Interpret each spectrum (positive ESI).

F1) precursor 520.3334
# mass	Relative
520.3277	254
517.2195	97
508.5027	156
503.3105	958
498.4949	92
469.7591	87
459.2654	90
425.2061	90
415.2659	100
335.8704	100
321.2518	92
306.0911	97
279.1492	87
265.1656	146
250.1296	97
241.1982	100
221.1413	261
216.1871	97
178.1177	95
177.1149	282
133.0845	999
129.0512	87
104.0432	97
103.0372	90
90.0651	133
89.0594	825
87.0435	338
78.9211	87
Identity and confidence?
Ion formula C22H50NO12+; adduct and structure open. RT 131 s.

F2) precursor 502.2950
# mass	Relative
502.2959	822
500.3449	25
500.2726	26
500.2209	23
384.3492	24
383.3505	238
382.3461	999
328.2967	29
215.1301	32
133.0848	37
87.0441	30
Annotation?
Ion formula probably C27H45NNaO4S+. Another ion of the same compound would help confirm this. RT 173 s.

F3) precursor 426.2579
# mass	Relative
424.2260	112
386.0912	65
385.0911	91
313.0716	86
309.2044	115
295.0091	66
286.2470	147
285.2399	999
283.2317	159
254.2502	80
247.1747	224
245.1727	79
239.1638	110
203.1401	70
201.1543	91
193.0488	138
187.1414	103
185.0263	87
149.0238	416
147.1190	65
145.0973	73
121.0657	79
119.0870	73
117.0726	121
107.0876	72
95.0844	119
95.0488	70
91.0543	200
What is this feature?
Precursor loses C2H8NO4P to 285.2399. Small ions: 91.0543 C7H7+. Commonly read as 91.0543 (benzyl or tropylium), though other structures fit. No confident formula. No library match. RT 221 s.

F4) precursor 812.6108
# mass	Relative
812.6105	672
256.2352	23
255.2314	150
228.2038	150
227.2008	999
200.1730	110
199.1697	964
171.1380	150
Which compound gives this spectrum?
[M+NH4]+ of C42H82O13; probably CCCCCCCCCCCC(=O)OCCOCCOCCOCCOCCOCCOCCOCCOCCOCCOC(=O)CCCCCCCCC or a near isomer. Class: Glycerolipids. RT 403 s.
Candidates for C42H82O13 [M+NH4]+, with the chance of each: CCCCCCCCCCCC(=O)OCCOCCOCCOCCOCCOCCOCCOCCOCCOCCOC(=O)CCCCCCCCC: 76%; other: 24%
Peaks: 171.1380 = C10H19O2+; 199.1697 = C12H23O2+; 227.2008 = C14H27O2+; 255.2314 = C16H31O2+; 812.6105 = C42H86NO13+ (precursor)

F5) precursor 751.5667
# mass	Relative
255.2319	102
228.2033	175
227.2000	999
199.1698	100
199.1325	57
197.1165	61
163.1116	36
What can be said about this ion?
Tentative formulas, best first: C51H75O4+, score 0.42. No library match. RT 457 s.

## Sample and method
Source: Homo sapiens
Mass spectrometer: maXis
Study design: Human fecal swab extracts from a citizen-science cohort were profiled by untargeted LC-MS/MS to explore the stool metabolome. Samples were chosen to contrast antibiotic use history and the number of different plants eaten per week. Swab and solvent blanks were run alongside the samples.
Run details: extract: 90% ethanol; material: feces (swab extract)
Study: AMG 500 09202016
MassIVE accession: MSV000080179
